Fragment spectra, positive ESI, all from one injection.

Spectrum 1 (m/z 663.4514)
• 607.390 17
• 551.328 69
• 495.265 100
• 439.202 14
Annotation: Likely Tris(2,4-di-tert-butylphenyl)phosphate, CC(C)(C)c1ccc(OP(=O)(Oc2ccc(C(C)(C)C)cc2C(C)(C)C)Oc2ccc(C(C)(C)C)cc2C(C)(C)C)c(C(C)(C)C)c1 (C42H63O4P, [M+H]+). Confidence 0.80. Elutes at 81.8 min.
Annotated peaks: 439.202 = C26H32O4P+ | 495.265 = C30H40O4P+ loss of C12H24 | 551.328 = C34H48O4P+ loss of C8H16 | 607.390 = C38H56O4P+ loss of C4H8
Possible structures for C42H63O4P [M+H]+ (probability): Tris(2,4-di-tert-butylphenyl)phosphate, CC(C)(C)c1ccc(OP(=O)(Oc2ccc(C(C)(C)C)cc2C(C)(C)C)Oc2ccc(C(C)(C)C)cc2C(C)(C)C)c(C(C)(C)C)c1 (0.80) | tris(3,5-ditert-butylphenyl) phosphate, CC(C)(C)c1cc(OP(=O)(Oc2cc(C(C)(C)C)cc(C(C)(C)C)c2)Oc2cc(C(C)(C)C)cc(C(C)(C)C)c2)cc(C(C)(C)C)c1 (0.04) | other (0.16)

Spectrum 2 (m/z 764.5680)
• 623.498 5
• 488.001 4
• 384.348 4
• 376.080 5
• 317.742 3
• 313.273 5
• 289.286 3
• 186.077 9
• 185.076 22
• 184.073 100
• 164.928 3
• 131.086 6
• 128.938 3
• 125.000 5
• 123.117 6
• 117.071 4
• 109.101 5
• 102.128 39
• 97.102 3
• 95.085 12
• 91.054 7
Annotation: Small ions: 131.086 C10H11+, 123.117 C9H15+, 109.101 C8H13+, 102.128 C6H16N+, 95.085 C7H11+, 91.054 C7H7+. Formula: undetermined. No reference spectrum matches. Elutes at 81.9 min.

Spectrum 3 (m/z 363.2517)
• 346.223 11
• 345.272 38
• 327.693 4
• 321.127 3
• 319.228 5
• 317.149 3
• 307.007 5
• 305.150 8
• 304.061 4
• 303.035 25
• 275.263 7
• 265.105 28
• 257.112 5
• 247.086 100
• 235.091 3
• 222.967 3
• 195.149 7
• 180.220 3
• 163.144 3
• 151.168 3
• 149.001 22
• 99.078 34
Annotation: The ion is C22H35O4+. A better scan would help confirm this. Some main peaks are unassigned, so the spectrum may be mixed. Elutes at 81.4 min.

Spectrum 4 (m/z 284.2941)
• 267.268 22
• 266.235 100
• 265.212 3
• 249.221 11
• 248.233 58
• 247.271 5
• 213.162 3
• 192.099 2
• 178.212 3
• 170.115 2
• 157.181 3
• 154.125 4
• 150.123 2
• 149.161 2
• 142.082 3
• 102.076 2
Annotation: Best ion formula, uncertain: C18H38NO+. Elutes at 81.5 min.

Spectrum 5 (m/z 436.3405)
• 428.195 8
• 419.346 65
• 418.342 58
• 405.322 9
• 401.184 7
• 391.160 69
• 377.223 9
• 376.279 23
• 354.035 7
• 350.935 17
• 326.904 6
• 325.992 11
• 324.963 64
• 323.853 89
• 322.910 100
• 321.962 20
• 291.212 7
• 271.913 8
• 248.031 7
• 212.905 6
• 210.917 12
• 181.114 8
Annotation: Best ion formula, uncertain: C26H46NO4+. Some main peaks are unassigned, so the spectrum may be mixed. Elutes at 81.7 min.

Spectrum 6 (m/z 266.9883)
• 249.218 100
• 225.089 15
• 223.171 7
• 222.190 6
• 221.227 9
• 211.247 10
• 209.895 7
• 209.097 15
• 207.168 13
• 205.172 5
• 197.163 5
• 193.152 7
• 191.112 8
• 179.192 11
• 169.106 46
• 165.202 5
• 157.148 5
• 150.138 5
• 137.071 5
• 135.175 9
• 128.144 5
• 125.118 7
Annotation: Reads as inorganic or metal-containing ion. A better scan would help confirm this. Confidence 0.78. Elutes at 81.8 min.

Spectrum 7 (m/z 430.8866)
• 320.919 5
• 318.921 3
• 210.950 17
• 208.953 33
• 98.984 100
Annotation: Reads as inorganic or metal-containing ion. Confidence 0.80. Elutes at 82.0 min.

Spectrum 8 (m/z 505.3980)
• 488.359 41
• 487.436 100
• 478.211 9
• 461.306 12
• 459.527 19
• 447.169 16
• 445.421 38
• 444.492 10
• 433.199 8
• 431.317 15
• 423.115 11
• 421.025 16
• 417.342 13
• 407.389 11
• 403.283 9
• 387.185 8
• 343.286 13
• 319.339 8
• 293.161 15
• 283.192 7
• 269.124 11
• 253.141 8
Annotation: Best ion formula, uncertain: C30H53N2O4+. A better scan would help confirm this. Elutes at 82.2 min.

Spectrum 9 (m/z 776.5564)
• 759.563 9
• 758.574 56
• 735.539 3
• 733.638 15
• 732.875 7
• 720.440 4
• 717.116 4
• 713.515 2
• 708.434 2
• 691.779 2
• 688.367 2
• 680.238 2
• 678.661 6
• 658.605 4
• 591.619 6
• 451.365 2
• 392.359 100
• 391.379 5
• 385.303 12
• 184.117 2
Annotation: Best ion formula, uncertain: C45H79NO7P+. A better scan would help confirm this. Elutes at 81.7 min.

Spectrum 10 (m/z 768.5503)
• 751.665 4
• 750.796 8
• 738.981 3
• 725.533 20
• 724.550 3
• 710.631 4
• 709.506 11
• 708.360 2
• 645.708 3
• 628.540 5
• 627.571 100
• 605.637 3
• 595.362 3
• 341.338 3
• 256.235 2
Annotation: Probably PE 38:4, C43H78NO8P, as [M+H]+. Confidence 0.74. Elutes at 81.7 min.
Annotated peaks: 627.571 = C42H75O3+ loss of CH4NO5P | 628.540 = C37H75NO4P+ loss of C6H4O4 | 725.533 = C41H76NO7P+•

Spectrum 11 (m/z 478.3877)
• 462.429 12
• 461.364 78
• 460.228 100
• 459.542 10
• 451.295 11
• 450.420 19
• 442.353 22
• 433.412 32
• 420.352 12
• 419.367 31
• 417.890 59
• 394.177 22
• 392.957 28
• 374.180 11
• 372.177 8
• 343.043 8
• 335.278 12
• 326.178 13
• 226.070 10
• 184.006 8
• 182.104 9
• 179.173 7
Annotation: Best ion formula, uncertain: C29H52NO4+. Elutes at 81.5 min.

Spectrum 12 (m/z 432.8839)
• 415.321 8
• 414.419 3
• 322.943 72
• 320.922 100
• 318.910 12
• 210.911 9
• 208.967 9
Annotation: Reads as inorganic or metal-containing ion. A better scan would help confirm this. Confidence 0.78. Elutes at 82.3 min.

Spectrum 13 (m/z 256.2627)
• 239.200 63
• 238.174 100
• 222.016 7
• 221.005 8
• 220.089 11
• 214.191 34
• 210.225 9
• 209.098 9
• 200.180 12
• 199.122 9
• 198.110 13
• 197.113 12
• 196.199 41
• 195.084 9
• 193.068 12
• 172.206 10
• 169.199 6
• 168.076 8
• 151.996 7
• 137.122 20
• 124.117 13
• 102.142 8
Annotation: Best ion formula, uncertain: C16H34NO+. A better scan would help confirm this. Elutes at 81.9 min.

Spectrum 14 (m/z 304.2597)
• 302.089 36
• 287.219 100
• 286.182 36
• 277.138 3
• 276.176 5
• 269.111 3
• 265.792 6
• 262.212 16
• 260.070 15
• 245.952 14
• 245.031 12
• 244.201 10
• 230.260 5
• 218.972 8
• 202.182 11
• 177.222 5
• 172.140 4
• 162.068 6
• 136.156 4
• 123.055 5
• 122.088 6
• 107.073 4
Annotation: The ion is C18H35NNaO+. Another ion of the same compound would help confirm this. Some main peaks are unassigned, so the spectrum may be mixed. Elutes at 81.4 min.

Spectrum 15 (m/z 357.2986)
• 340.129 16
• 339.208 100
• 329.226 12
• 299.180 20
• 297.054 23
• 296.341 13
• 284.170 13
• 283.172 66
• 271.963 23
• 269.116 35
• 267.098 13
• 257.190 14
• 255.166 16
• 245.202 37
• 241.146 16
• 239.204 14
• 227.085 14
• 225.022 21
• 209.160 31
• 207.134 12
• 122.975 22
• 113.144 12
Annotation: Best ion formula, uncertain: C21H41O4+. A better scan would help confirm this. Some main peaks are unassigned, so the spectrum may be mixed. Elutes at 82.2 min.

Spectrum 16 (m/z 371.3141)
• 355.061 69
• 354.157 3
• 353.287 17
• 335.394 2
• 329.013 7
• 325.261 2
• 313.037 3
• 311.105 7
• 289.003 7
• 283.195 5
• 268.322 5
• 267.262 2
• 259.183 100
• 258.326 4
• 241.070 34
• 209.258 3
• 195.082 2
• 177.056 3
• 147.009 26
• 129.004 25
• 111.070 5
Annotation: The ion is C22H43O4+. A better scan would help confirm this. Some main peaks are unassigned, so the spectrum may be mixed. Elutes at 81.8 min.

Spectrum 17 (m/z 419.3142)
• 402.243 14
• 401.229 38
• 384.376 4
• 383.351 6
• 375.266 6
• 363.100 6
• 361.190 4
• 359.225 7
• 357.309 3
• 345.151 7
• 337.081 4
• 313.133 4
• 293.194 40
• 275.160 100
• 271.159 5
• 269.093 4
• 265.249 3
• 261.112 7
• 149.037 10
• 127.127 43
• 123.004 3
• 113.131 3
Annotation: The ion is C26H43O4+. A better scan would help confirm this. Some main peaks are unassigned, so the spectrum may be mixed. Elutes at 81.5 min.

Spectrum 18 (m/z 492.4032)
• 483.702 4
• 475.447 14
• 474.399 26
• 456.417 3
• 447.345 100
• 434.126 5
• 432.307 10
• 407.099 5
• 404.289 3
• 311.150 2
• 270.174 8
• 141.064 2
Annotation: Best ion formula, uncertain: C30H54NO4+. Confidence 0.57. Elutes at 81.6 min.
Annotated peaks: 447.345 = C28H47O4+ loss of C2H7N

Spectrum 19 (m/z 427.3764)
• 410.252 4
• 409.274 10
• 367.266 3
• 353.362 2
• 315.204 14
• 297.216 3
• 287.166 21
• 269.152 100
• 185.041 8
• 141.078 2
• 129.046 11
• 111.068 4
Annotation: The ion is C26H51O4+. A better scan would help confirm this. Some main peaks are unassigned, so the spectrum may be mixed. Elutes at 81.8 min.

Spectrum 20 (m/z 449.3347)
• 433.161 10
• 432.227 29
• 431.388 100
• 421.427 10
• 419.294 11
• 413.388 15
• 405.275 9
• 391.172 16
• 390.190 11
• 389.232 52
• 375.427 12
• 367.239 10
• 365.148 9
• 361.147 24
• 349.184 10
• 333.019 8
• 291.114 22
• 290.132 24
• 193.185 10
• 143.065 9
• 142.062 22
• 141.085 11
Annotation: Best ion formula, uncertain: C26H45N2O4+. A better scan would help confirm this. Elutes at 81.6 min.

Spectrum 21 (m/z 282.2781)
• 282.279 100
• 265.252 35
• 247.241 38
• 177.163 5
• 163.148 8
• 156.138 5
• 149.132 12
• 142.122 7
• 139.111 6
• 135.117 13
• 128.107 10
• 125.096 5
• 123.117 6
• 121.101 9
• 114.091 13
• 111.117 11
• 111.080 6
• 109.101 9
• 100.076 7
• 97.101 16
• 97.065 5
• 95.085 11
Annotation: Tentatively the lipid FA 18:1 amide (C18H35NO, [M+H]+). Confidence 0.53. Elutes at 82.0 min.
Annotated peaks: 95.085 = C7H11+ loss of C11H25NO | 97.065 = C6H9O+ loss of C12H27N | 97.101 = C7H13+ loss of C11H23NO | 100.076 = C5H10NO+ loss of C13H26 | 109.101 = C8H13+ loss of C10H23NO | 111.080 = C7H11O+ loss of C11H25N | 111.117 = C8H15+ loss of C10H21NO | 114.091 = C6H12NO+ loss of C12H24 | 121.101 = C9H13+ loss of C9H23NO | 123.117 = C9H15+ loss of C9H21NO | 125.096 = C8H13O+ loss of C10H23N | 128.107 = C7H14NO+ loss of C11H22 | 135.117 = C10H15+ loss of C8H21NO | 139.111 = C9H15O+ loss of C9H21N | 142.122 = C8H16NO+ loss of C10H20 | 149.132 = C11H17+ loss of C7H19NO | 156.138 = C9H18NO+ loss of C9H18 | 247.241 = C18H31+ loss of H2O + NH3 | 265.252 = C18H33O+ loss of NH3 | 282.279 = C18H36NO+ precursor

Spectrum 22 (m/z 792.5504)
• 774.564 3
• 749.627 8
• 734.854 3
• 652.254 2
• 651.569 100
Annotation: Best ion formula, uncertain: C45H79NO8P+. Confidence 0.72. Elutes at 82.1 min.
Annotated peaks: 651.569 = C44H75O3+ loss of CH4NO5P

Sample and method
Species: Mus musculus
MS platform: LTQ Orbitrap Velos
Preparation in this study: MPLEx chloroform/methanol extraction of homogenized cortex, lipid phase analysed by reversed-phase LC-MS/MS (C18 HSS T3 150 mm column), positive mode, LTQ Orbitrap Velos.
Sample metadata: strain: C57BL/6J; extract: MPLEx chloroform/methanol, lipid phase; time: 4 days; treatment: West Nile virus E218A mutant; method: LC-MS/MS lipidomics, positive mode, C18 150 mm; material: brain cortex
Project: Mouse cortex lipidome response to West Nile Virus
